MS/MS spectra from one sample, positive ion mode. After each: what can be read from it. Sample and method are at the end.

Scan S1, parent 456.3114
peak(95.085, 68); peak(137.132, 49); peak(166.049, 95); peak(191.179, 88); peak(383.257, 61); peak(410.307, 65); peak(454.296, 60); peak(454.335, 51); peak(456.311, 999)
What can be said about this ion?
Tentative composition C28H42NO4+. Estimated probability 0.65. It comes off at 11.8 min.
Assigned peaks: 95.085 C7H11+ | 137.132 C10H17+ | 166.049 C8H8NO3+ | 383.257 C25H35O3+ (loss of C3H7NO) | 410.307 C27H40NO2+ (loss of CH2O2) | 456.311 C28H42NO4+ precursor

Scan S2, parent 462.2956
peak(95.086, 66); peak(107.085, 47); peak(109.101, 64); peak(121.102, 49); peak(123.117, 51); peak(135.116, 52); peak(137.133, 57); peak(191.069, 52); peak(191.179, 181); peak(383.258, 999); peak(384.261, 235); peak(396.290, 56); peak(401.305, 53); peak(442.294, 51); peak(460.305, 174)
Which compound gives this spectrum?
Fragments with one fitting formula: 137.133 C10H17+, 123.117 C9H15+, 109.101 C8H13+, 95.086 C7H11+. Formula candidates: C25H40N3O5+ (score 0.19, explains 82%). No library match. It comes off at 11.9 min.

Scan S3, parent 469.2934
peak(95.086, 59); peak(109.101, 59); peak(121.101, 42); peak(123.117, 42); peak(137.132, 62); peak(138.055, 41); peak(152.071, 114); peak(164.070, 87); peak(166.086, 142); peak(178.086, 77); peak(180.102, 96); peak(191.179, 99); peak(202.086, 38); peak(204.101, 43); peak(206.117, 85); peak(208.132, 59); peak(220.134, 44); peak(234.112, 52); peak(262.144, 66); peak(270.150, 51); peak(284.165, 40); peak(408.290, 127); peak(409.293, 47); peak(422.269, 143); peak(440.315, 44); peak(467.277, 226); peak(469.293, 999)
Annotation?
Tentative composition C27H42NaO5+. Another ion of the same compound would help confirm this. It comes off at 12.0 min.

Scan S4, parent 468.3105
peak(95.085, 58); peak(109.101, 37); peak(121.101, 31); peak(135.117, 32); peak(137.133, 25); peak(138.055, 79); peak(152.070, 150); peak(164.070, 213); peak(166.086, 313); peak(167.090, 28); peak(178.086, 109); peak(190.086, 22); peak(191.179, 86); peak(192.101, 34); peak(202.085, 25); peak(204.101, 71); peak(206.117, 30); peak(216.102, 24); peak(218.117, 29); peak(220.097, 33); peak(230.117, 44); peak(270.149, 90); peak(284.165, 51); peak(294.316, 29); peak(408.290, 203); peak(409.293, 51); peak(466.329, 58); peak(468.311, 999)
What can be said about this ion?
Likely formula C29H41NO4 ([M+H]+, ion C29H42NO4+). Class: Prenol lipids. Estimated probability 0.76. It comes off at 12.3 min.
Assigned peaks: 95.085 C7H11+ | 109.101 C8H13+ | 121.101 C9H13+ | 135.117 C10H15+ | 137.133 C10H17+ | 138.055 C7H8NO2+ | 152.070 C8H10NO2+ | 164.070 C9H10NO2+ | 166.086 C9H12NO2+ | 178.086 C10H12NO2+ | 190.086 C11H12NO2+ | 192.101 C11H14NO2+ | 202.085 C12H12NO2+ | 204.101 C12H14NO2+ | 206.117 C12H16NO2+ | 216.102 C13H14NO2+ | 218.117 C13H16NO2+ | 220.097 C12H14NO3+ | 230.117 C14H16NO2+ | 270.149 C17H20NO2+ | 284.165 C18H22NO2+ | 408.290 C27H38NO2+ (loss of C2H4O2) | 468.311 C29H42NO4+ precursor

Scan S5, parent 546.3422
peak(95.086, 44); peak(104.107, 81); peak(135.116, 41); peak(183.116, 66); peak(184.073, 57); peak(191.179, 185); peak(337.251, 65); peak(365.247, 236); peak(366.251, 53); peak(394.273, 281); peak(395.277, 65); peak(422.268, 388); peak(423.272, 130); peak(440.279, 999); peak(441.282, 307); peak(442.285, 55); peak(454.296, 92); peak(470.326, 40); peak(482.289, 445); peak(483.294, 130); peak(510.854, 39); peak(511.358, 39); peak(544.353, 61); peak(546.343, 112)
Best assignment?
[M+H]+ of C31H47NO7; a weak lead is COC1CC2C3(C)CCC4C(C)(C)CCCC4(C)C3CC(OC(C)=O)C2(C)C2=C1C(=O)N(CC(=O)O)C2OC or something close to it. Class: Prenol lipids. Estimated probability 0.50. It comes off at 12.5 min.
Assigned peaks: 95.086 C7H11+ | 104.107 C5H14NO+ | 135.116 C10H15+ | 183.116 C14H15+ | 337.251 C24H33O+ | 365.247 C25H33O2+ | 394.273 C26H36NO2+ | 440.279 C27H38NO4+ | 454.296 C28H40NO4+ (loss of C3H8O3) | 482.289 C29H40NO5+ (loss of C2H8O2) | 546.343 C31H48NO7+ precursor
Ranked candidates for C31H47NO7 [M+H]+: 19% COC1CC2C3(C)CCC4C(C)(C)CCCC4(C)C3CC(OC(C)=O)C2(C)C2=C1C(=O)N(CC(=O)O)C2OC | 81% not listed

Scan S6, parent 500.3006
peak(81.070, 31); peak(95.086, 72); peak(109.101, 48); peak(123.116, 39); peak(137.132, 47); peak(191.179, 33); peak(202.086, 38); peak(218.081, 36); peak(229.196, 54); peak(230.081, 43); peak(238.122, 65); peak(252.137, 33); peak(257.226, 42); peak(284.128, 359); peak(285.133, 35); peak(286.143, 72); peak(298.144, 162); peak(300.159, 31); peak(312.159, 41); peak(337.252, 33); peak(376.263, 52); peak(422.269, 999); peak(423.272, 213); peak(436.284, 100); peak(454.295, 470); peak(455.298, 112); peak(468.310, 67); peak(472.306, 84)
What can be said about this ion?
Likely formula C29H41NO6 ([M+H]+, ion C29H42NO6+). Estimated probability 0.83. It comes off at 12.5 min.
Assigned peaks: 95.086 C7H11+ | 109.101 C8H13+ | 137.132 C10H17+ | 229.196 C17H25+ | 230.081 C13H12NO3+ | 238.122 C16H16NO+ | 257.226 C19H29+ | 284.128 C17H18NO3+ | 286.143 C17H20NO3+ | 298.144 C18H20NO3+ | 312.159 C19H22NO3+ | 376.263 C26H34NO+ | 422.269 C27H36NO3+ (loss of C2H6O3) | 436.284 C28H38NO3+ (loss of CH2O2 + H2O) | 454.295 C28H40NO4+ (loss of CH2O2) | 472.306 C28H42NO5+ (loss of CO)

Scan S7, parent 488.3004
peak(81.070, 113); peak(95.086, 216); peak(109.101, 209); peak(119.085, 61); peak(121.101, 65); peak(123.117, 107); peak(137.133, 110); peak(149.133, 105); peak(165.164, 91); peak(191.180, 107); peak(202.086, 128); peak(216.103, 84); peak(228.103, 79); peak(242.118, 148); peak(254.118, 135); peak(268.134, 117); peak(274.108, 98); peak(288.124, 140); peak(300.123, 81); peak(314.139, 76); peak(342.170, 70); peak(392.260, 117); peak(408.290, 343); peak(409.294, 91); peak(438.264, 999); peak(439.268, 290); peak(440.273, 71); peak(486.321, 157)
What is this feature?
Likely formula C28H41NO6 ([M+H]+, ion C28H42NO6+). Estimated probability 0.86. It comes off at 12.5 min.
Assigned peaks: 81.070 C6H9+ | 95.086 C7H11+ | 109.101 C8H13+ | 119.085 C9H11+ | 121.101 C9H13+ | 123.117 C9H15+ | 137.133 C10H17+ | 149.133 C11H17+ | 165.164 C12H21+ | 202.086 C12H12NO2+ | 216.103 C13H14NO2+ | 228.103 C14H14NO2+ | 242.118 C15H16NO2+ | 254.118 C16H16NO2+ | 268.134 C17H18NO2+ | 274.108 C15H16NO4+ | 288.124 C16H18NO4+ | 300.123 C17H18NO4+ | 314.139 C18H20NO4+ | 342.170 C20H24NO4+ | 392.260 C26H34NO2+ (loss of C2H8O4) | 408.290 C27H38NO2+ (loss of CH4O4) | 438.264 C27H36NO4+ (loss of CH6O2)

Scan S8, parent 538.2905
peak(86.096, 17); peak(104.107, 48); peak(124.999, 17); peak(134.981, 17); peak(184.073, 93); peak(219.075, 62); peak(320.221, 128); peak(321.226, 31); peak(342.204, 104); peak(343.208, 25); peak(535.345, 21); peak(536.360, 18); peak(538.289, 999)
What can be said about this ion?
Formula candidates: C26H46NNaO7P+ (score 0.52, explains 89%). The first would be C26H46NO7P as [M+Na]+. If C26H46NNaO7P+: assigned ions: 219.075 C7H17NaO4P+, 134.981 CH5NaO4P+, 104.107 C5H14NO+, 86.096 C5H12N+. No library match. It comes off at 12.7 min.

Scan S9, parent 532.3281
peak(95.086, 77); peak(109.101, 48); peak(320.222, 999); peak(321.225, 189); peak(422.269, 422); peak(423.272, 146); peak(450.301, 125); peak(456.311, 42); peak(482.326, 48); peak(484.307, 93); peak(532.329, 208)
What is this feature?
Fragments with one fitting formula: 95.086 C7H11+. Formula candidates: C30H46NO7+ (score 0.41, explains 100%). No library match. It comes off at 12.8 min.

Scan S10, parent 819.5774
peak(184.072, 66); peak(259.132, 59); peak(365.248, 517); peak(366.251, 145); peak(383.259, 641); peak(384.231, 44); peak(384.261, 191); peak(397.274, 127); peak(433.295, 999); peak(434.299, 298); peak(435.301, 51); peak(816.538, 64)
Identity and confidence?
Tentative composition C50H76N4NaO4+. Another ion of the same compound would help confirm this. Estimated probability 0.68. It comes off at 12.8 min.
Assigned peaks: 259.132 C16H19O3+ | 365.248 C25H33O2+ | 383.259 C25H35O3+ | 397.274 C26H37O3+

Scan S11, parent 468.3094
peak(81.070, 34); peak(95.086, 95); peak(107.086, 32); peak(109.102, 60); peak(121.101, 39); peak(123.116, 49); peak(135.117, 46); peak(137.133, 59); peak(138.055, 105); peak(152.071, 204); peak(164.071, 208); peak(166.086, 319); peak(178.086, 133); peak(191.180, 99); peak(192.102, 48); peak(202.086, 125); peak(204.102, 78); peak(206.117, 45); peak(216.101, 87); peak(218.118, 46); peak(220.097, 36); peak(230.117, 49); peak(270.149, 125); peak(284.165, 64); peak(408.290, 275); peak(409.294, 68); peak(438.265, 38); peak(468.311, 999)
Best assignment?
Likely formula C29H41NO4 ([M+H]+, ion C29H42NO4+). Class: Prenol lipids. Estimated probability 0.76. It comes off at 12.8 min.
Assigned peaks: 81.070 C6H9+ | 95.086 C7H11+ | 107.086 C8H11+ | 109.102 C8H13+ | 121.101 C9H13+ | 123.116 C9H15+ | 135.117 C10H15+ | 137.133 C10H17+ | 138.055 C7H8NO2+ | 152.071 C8H10NO2+ | 164.071 C9H10NO2+ | 166.086 C9H12NO2+ | 178.086 C10H12NO2+ | 192.102 C11H14NO2+ | 202.086 C12H12NO2+ | 204.102 C12H14NO2+ | 206.117 C12H16NO2+ | 216.101 C13H14NO2+ | 218.118 C13H16NO2+ | 220.097 C12H14NO3+ | 230.117 C14H16NO2+ | 270.149 C17H20NO2+ | 284.165 C18H22NO2+ | 408.290 C27H38NO2+ (loss of C2H4O2) | 438.265 C27H36NO4+ (loss of C2H6) | 468.311 C29H42NO4+ precursor

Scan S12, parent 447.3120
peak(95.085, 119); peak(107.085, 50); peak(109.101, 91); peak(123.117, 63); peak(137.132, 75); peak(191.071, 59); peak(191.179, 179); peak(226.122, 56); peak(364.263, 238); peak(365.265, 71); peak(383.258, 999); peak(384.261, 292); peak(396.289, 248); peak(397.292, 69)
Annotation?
Likely formula C27H42O5 ([M+H]+, ion C27H43O5+). Estimated probability 0.80. It comes off at 12.9 min.
Assigned peaks: 95.085 C7H11+ | 107.085 C8H11+ | 109.101 C8H13+ | 123.117 C9H15+ | 137.132 C10H17+ | 191.071 C11H11O3+ | 383.258 C25H35O3+ (loss of C2H8O2)

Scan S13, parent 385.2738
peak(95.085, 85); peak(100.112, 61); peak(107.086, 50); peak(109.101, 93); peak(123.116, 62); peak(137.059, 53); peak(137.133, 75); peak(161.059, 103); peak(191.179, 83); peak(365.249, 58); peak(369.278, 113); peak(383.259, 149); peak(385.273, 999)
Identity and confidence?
Composition C25H37O3+; not identified further. Estimated probability 0.92. It comes off at 13.0 min.
Assigned peaks: 95.085 C7H11+ | 107.086 C8H11+ | 109.101 C8H13+ | 123.116 C9H15+ | 137.059 C8H9O2+ | 137.133 C10H17+ | 161.059 C10H9O2+ | 385.273 C25H37O3+ precursor

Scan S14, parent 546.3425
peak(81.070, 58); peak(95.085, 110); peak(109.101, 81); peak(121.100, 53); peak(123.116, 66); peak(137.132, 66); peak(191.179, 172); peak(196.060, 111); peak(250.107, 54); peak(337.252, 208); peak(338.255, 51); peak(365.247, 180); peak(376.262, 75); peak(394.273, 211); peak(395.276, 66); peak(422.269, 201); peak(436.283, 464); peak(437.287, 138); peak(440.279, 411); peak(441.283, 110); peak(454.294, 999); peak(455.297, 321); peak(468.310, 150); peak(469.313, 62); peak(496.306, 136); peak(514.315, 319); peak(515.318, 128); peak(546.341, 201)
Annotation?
[M+H]+ of C31H47NO7; a weak lead is COC1CC2C3(C)CCC4C(C)(C)CCCC4(C)C3CC(OC(C)=O)C2(C)C2=C1C(=O)N(CC(=O)O)C2OC or something close to it. Class: Prenol lipids. Estimated probability 0.51. It comes off at 13.0 min.
Assigned peaks: 81.070 C6H9+ | 95.085 C7H11+ | 109.101 C8H13+ | 121.100 C9H13+ | 123.116 C9H15+ | 137.132 C10H17+ | 196.060 C9H10NO4+ | 250.107 C13H16NO4+ | 337.252 C24H33O+ | 365.247 C25H33O2+ | 394.273 C26H36NO2+ | 436.283 C28H38NO3+ | 440.279 C27H38NO4+ | 454.294 C28H40NO4+ (loss of C3H8O3) | 468.310 C29H42NO4+ (loss of C2H6O3) | 496.306 C30H42NO5+ (loss of CH6O2) | 514.315 C30H44NO6+ (loss of CH4O) | 546.341 C31H48NO7+ precursor
Ranked candidates for C31H47NO7 [M+H]+: 39% COC1CC2C3(C)CCC4C(C)(C)CCCC4(C)C3CC(OC(C)=O)C2(C)C2=C1C(=O)N(CC(=O)O)C2OC | 61% not listed

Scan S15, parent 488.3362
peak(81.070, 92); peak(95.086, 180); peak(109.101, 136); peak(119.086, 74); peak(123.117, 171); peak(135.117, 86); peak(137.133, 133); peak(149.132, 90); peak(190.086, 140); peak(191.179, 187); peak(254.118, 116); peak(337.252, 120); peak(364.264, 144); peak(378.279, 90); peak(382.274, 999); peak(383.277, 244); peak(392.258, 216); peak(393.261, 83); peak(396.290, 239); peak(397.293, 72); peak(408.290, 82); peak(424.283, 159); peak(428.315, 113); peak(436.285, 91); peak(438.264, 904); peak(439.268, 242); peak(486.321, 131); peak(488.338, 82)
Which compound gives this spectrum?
[M+H]+ of C29H45NO5; a weak lead is COC1CC2C3(C)CCC4C(C)(C)CCCC4(C)C3CC(OC(C)=O)C2(C)C2=C1C(OC)NC2=O or something close to it. Estimated probability 0.51. It comes off at 13.1 min.
Assigned peaks: 81.070 C6H9+ | 95.086 C7H11+ | 109.101 C8H13+ | 119.086 C9H11+ | 123.117 C9H15+ | 135.117 C10H15+ | 137.133 C10H17+ | 149.132 C11H17+ | 190.086 C11H12NO2+ | 254.118 C16H16NO2+ | 337.252 C24H33O+ | 378.279 C26H36NO+ | 382.274 C25H36NO2+ | 392.258 C26H34NO2+ (loss of C3H12O3) | 396.290 C26H38NO2+ (loss of C3H8O3) | 408.290 C27H38NO2+ (loss of C2H8O3) | 424.283 C27H38NO3+ (loss of C2H8O2) | 428.315 C27H42NO3+ (loss of C2H4O2) | 436.285 C28H38NO3+ (loss of CH8O2) | 488.338 C29H46NO5+ precursor
Ranked candidates for C29H45NO5 [M+H]+: 35% COC1CC2C3(C)CCC4C(C)(C)CCCC4(C)C3CC(OC(C)=O)C2(C)C2=C1C(OC)NC2=O | 65% not listed

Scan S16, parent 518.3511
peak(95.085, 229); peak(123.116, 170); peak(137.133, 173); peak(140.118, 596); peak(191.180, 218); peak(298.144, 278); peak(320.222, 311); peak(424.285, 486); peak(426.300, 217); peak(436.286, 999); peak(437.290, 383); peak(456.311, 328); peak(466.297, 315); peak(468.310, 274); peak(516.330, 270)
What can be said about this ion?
Fragments with one fitting formula: 137.133 C10H17+, 123.116 C9H15+, 95.085 C7H11+. Formula candidates: C30H48NO6+ (score 0.11, explains 94%). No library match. It comes off at 13.2 min.

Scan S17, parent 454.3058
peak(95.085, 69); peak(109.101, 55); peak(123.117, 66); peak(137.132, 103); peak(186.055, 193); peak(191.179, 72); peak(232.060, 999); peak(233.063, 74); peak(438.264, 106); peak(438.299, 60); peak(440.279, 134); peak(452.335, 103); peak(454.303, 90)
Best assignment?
Fragments with one fitting formula: 137.132 C10H17+, 123.117 C9H15+, 109.101 C8H13+, 95.085 C7H11+. No confident formula. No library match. It comes off at 13.3 min.

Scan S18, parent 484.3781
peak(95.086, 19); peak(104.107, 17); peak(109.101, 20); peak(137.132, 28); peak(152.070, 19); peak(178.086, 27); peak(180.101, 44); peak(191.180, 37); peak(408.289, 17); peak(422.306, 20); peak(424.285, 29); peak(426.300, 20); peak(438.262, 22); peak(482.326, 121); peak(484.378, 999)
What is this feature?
Fragments with one fitting formula: 109.101 C8H13+, 104.107 C5H14NO+, 95.086 C7H11+. No confident formula. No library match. It comes off at 13.3 min.

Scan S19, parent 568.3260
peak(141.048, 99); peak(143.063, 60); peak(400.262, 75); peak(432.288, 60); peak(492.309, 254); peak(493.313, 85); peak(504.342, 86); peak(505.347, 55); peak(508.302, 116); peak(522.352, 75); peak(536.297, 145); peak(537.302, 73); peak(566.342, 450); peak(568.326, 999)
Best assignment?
Composition C31H47NNaO7+; not identified further. Another ion of the same compound would help confirm this. It comes off at 13.5 min.

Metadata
Organism or sample type: Hyrtios (sponge)
Material: frozen sponge tissue
Setting: Solomon Islands
Extract: dichloromethane-methanol (1:1)
Method: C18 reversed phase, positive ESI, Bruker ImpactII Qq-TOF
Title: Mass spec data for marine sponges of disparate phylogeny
